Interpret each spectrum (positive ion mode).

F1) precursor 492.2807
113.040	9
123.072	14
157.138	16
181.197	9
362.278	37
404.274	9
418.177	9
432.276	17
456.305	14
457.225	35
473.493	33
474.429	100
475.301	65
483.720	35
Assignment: Losses from the precursor: HCl to 456.305. Elutes at 9.0 min.

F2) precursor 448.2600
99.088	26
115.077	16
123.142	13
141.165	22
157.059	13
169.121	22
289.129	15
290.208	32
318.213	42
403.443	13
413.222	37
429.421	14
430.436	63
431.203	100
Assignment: Losses from the precursor: H2O + NH3 to 413.222. Elutes at 10.7 min.

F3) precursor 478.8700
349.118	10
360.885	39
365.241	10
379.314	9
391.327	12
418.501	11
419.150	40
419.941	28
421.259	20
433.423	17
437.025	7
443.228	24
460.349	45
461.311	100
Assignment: Reads as inorganic or metal-containing ion. This scan alone may not settle the call. (p = 0.78). Elutes at 14.2 min.

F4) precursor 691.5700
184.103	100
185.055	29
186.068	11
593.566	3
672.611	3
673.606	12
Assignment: Tentative composition C38H80N2O6P+. This scan alone may not settle the call. Elutes at 17.3 min.

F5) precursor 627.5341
203.152	4
269.237	7
341.305	100 <C21H41O3+>
341.906	3
609.513	2
Assignment: Tentative composition C41H71O4+. Elutes at 21.3 min.

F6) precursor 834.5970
146.982	47 <C2H5NaO4P+>
184.074	6
341.306	10 <C21H41O3+>
491.254	5 <C25H41NaO6P+>
629.551	19
651.532	100
775.525	13 <C43H77NaO8P+ (loss of C3H9N)>
834.599	3 <C46H86NNaO8P+ (precursor)>
Assignment: Tentative composition C46H86NNaO8P+. Class: Glycerophospholipids. (p = 0.59). Elutes at 21.9 min.

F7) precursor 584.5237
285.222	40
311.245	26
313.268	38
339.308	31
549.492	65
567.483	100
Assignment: Ion formula C35H70NO5+; adduct and structure open. Elutes at 22.2 min.

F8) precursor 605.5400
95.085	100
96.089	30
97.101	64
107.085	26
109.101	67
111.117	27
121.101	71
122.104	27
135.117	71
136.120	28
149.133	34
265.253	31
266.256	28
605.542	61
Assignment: Low-mass fragments fit 149.133 C11H17+, 135.117 C10H15+, 121.101 C9H13+, 111.117 C8H15+, 109.101 C8H13+, 107.085 C8H11+, 97.101 C7H13+, 95.085 C7H11+. Tentative formulas, best first: C41H69N2O+ (score 0.12, explains 67%). Elutes at 23.5 min.

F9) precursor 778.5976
267.221	5
285.308	7
313.334	4
431.338	7 <C24H47O6+>
459.386	100
505.373	16
597.527	16
653.700	2
654.693	11
743.807	5
761.617	42
Assignment: Tentative composition C49H80NO6+. This scan alone may not settle the call. (p = 0.75). Elutes at 23.8 min.

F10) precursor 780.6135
91.054	17 <C7H7+>
119.086	8 <C9H11+>
129.070	12 <C10H9+>
146.982	21
147.081	98 <C10H11O+>
203.180	14 <C15H23+>
221.118	14 <C13H17O3+>
269.227	8 <C20H29+>
313.274	16 <C19H37O3+>
459.347	59 <C29H47O4+>
507.348	12 <C33H47O4+>
599.505	8 <C39H67O4+>
655.620	100 <C48H79+>
656.624	38
Assignment: Likely formula C49H78O6 ([M+NH4]+, ion C49H82NO6+). Class: Glycerolipids. (p = 0.90). Elutes at 24.4 min.
Candidates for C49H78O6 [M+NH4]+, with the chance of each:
  CCCCCC=CCC=CCC=CCC=CCCCC(=O)OCC(COC(=O)CCCc1ccccc1)OC(=O)CCCCCCCCCCCCCCC (in silico) (0.06)
  CCCCCC=CCC=CCC=CCC=CCCCC(=O)OC(COC(=O)CCCCCCCCCCCCCCC)COC(=O)CCCc1ccccc1 (in silico) (0.06)
  none of these (0.88)

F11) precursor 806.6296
269.244	3
287.273	5 <C21H35+>
339.386	2
459.376	12
485.434	100 <C33H57O2+>
507.440	14 <C32H59O4+>
533.435	8 <C37H57O2+>
625.622	20
771.727	5
789.713	69
Assignment: Tentative composition C51H84NO6+. Elutes at 24.4 min.

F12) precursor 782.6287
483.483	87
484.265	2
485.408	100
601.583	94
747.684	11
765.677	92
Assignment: Ion formula C49H84NO6+; adduct and structure open. This scan alone may not settle the call. Elutes at 24.6 min.

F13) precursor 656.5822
355.321	12 <C22H43O3+>
383.348	100
411.385	11 <C26H51O3+>
439.408	6
523.523	3
551.576	81 <C37H75O2+>
638.663	3
Assignment: Tentative composition C39H78NO6+. (p = 0.68). Elutes at 24.8 min.

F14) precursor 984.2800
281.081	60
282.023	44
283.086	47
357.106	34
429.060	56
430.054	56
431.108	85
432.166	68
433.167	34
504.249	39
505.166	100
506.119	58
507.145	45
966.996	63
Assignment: Reads as siloxane background ion. This scan alone may not settle the call. (p = 0.87). Elutes at 24.9 min.

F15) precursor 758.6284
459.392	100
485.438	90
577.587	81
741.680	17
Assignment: Ion formula C47H84NO6+; adduct and structure open. This scan alone may not settle the call. Elutes at 25.2 min.

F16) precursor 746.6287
95.085	10 <C7H11+>
109.101	8 <C8H13+>
123.117	6 <C9H15+>
147.081	57 <C10H11O+>
161.133	73 <C12H17+>
211.206	7 <C14H27O+>
239.237	8 <C16H31O+>
445.331	6 <C28H45O4+>
459.347	31 <C29H47O4+>
473.362	66 <C30H49O4+>
487.378	6 <C31H51O4+>
501.394	31 <C32H53O4+>
523.472	100 <C33H63O4+>
565.519	36 <C36H69O4+>
Assignment: Likely formula C46H80O6 ([M+NH4]+, ion C46H84NO6+). Class: Glycerolipids. (p = 0.90). Elutes at 25.4 min.
Candidates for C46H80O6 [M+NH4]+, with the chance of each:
  CCCCCCCCCCCCCCCC(=O)OCC(COC(=O)CCCCCCCCCCCCC)OC(=O)C(C)c1ccc(CC(C)C)cc1 (in silico) (0.15)
  CCCCCCCCCCCCCCCC(=O)OCC(COC(=O)C(C)c1ccc(CC(C)C)cc1)OC(=O)CCCCCCCCCCCCC (in silico) (0.04)
  none of these (0.81)

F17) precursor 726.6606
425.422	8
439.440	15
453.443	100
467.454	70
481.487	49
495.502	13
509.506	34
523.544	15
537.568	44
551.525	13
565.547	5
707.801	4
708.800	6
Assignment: Ion formula C44H88NO6+; adduct and structure open. This scan alone may not settle the call. Elutes at 26.4 min.

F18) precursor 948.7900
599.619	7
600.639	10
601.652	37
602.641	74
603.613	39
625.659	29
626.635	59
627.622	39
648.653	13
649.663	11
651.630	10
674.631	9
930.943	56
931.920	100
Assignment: Tentative composition C61H104NO6+. The selected precursor is its M+2 isotope peak. Elutes at 27.1 min.

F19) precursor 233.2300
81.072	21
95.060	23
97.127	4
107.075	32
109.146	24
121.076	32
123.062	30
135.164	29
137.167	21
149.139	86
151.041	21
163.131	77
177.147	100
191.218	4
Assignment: No annotation. Elutes at 28.7 min.

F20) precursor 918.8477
575.571	17
577.590	19 <C39H77O2+>
589.609	6
591.610	10 <C40H79O2+>
603.609	35 <C41H79O2+>
605.625	49 <C41H81O2+>
617.645	56
619.648	100
621.651	35 <C42H85O2+>
631.641	10 <C43H83O2+>
645.647	35
647.638	6
901.206	9
901.953	22
Assignment: Tentative composition C58H112NO6+. Class: Glycerolipids. (p = 0.81). Elutes at 29.3 min.

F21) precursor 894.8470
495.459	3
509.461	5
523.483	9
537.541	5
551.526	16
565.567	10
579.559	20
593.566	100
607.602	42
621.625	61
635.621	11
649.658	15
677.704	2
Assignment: Tentative composition C56H112NO6+. Elutes at 30.0 min.

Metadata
Source: Homo sapiens
Acquired on: LTQ Velos ETD
Sample metadata: method: LC-MS/MS lipidomics, positive mode; clinical group: undiagnosed disease network participant (proband or relative); material: blood plasma
Study: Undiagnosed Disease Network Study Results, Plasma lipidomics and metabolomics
